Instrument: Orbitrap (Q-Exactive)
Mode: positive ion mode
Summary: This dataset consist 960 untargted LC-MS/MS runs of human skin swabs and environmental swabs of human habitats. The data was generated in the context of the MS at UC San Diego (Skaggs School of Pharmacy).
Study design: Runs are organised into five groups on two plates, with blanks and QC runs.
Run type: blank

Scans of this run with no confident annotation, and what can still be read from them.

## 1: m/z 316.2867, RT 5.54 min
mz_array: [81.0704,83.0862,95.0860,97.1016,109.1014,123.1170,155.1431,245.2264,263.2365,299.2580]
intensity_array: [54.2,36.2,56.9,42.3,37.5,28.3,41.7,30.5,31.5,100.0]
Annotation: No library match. No formula scored well. By mass alone: 109.1014 C8H13+, 97.1016 C7H13+, 95.0860 C7H11+, 83.0862 C6H11+, 81.0704 C6H9+.

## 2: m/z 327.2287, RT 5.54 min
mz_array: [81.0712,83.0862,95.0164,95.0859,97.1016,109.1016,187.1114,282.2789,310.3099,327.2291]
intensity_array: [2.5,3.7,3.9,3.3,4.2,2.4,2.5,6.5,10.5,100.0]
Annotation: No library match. No formula scored well. By mass alone: 109.1016 C8H13+, 97.1016 C7H13+, 95.0859 C7H11+, 83.0862 C6H11+.

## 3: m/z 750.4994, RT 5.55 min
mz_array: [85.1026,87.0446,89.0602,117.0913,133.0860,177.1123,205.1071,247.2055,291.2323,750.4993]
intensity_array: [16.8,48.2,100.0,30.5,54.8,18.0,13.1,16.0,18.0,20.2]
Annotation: Main product ions: 133.0860 C6H13O3+, 89.0602 C4H9O2+. [M+NH4]+ of C38H68O13; a weak lead is CCCCCCCCCc1ccc(OCCOCCOCCOCCOCCOCCOCCOCCOCCOCCOCCC(=O)O)cc1 or something close to it. Confidence 0.51.
Ranked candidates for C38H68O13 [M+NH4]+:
  0.28 CCCCCCCCCc1ccc(OCCOCCOCCOCCOCCOCCOCCOCCOCCOCCOCCC(=O)O)cc1
  0.06 CCCCCCCCCc1ccc(OCCOCCOCCOCCOCCOCCOCCOCCOCCOCCOCC(=O)OC)cc1
  0.66 none of these

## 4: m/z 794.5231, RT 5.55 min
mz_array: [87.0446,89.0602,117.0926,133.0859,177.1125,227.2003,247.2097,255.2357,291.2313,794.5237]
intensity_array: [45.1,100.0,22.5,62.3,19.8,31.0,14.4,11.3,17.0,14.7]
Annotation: C40H76NO14+; most likely C40H72O14 as [M+NH4]+. No structure assigned. Confidence 0.89.
Ranked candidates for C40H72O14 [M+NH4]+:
  0.50 CCCCCCCCCc1ccc(OCCOCCOCCOCCOCCOCCOCCOCCOCCOCCOCCOCCC(=O)O)cc1
  0.09 CCCCCCCCCc1ccc(OCCOCCOCCOCCOCCOCCOCCOCCOCCOCCOCCOCC(=O)OC)cc1
  0.06 CCCCCCCCc1ccc(OCCOCCOCCOCCOCCOCCOCCOCCOCCOCCOCCOCCC(=O)OC)cc1
  0.35 none of these

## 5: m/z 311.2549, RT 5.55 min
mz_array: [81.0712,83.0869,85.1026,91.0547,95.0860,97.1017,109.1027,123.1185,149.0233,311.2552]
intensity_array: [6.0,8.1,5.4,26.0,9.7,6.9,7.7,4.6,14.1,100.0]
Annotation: The ion is C17H36NaO3+. Another ion of the same compound would help confirm this.

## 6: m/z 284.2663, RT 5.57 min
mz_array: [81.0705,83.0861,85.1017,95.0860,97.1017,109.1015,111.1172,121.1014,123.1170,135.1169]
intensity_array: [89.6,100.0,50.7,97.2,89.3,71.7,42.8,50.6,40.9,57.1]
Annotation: The ion is C18H35O2+. What was isolated is the M+1 isotope of that ion. Confidence 0.97.

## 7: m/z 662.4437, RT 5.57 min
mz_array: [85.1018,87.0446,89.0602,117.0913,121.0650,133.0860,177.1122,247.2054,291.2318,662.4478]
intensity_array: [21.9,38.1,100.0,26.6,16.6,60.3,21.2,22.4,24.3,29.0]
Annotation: [M+NH4]+ of C34H60O11; best candidate, uncertain: CCCCCCCCCc1ccc(OCCOCCOCCOCCOCCOCCOCCOCCOCCC(=O)O)cc1. Confidence 0.55.
Ranked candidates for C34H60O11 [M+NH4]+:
  0.55 CCCCCCCCCc1ccc(OCCOCCOCCOCCOCCOCCOCCOCCOCCC(=O)O)cc1
  0.05 CCCCCCCCCc1ccc(OCCOCCOCCOCCOCCOCCOCCOCCOCC(=O)OC)cc1
  0.03 CCCCCCCCc1ccc(OCCOCCOCCOCCOCCOCCOCCOCCOCCOCC=O)cc1
  0.37 none of these

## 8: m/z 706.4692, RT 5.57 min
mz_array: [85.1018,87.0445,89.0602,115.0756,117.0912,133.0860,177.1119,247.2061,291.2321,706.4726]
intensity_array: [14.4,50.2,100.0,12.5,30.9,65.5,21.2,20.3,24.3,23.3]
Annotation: C36H68NO12+; most likely C36H64O12 as [M+NH4]+. No structure assigned. Confidence 0.89.
Ranked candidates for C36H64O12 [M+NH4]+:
  0.25 CCCCCCCCCc1ccc(OCCOCCOCCOCCOCCOCCOCCOCCOCCOCCC(=O)O)cc1
  0.04 CCCCCCCCCc1ccc(OCCOCCOCCOCCOCCOCCOCCOCCOCCOCC(=O)OC)cc1
  0.71 none of these

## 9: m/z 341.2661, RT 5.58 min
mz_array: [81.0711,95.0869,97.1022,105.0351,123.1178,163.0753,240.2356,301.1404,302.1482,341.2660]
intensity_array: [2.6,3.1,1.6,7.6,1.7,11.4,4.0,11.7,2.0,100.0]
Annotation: The ion is C18H38NaO4+. Another ion of the same compound would help confirm this.

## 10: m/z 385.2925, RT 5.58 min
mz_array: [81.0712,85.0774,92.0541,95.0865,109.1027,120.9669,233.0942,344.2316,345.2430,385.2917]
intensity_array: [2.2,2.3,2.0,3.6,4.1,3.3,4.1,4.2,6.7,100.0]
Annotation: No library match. No formula scored well. By mass alone: 95.0865 C7H11+.

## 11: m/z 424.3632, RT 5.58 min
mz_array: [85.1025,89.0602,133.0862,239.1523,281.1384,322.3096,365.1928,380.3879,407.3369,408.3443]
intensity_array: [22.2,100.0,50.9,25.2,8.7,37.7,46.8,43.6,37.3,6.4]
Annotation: [M+NH4]+ of C22H46O6; a weak lead is Laureth-5, CCCCCCCCCCCCOCCOCCOCCOCCOCCO or something close to it. Confidence 0.68.
Ranked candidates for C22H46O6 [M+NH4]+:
  0.68 Laureth-5, CCCCCCCCCCCCOCCOCCOCCOCCOCCO
  0.32 none of these

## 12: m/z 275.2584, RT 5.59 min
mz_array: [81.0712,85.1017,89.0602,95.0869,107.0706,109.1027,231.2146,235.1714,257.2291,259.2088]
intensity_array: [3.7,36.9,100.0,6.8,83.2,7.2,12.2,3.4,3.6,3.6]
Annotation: C16H35O3+; most likely C16H34O3 as [M+H]+. No structure assigned. This scan alone may not settle the call. Confidence 0.73.
Ranked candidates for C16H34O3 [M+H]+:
  0.35 2-(2-dodecoxyethoxy)ethanol, CCCCCCCCCCCCOCCOCCO
  0.65 none of these

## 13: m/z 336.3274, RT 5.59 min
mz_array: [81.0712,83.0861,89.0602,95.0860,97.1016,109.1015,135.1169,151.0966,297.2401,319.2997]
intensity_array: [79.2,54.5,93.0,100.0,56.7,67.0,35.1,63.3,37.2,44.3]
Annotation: Tentative composition C22H42NO+. This scan alone may not settle the call.

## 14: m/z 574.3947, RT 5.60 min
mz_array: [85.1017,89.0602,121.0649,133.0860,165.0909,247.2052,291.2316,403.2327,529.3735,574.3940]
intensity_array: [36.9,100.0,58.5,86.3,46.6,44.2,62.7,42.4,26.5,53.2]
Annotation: Tentative composition C30H56NO9+. Confidence 0.81.

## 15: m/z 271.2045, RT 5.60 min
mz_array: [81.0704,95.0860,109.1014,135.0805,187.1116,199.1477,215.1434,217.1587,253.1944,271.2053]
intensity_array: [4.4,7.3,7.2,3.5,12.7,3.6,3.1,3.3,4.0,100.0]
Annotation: Main product ions: 187.1116 C13H15O+, 109.1014 C8H13+, 95.0860 C7H11+, 81.0704 C6H9+. Tentative composition C19H27O+. Confidence 0.64.
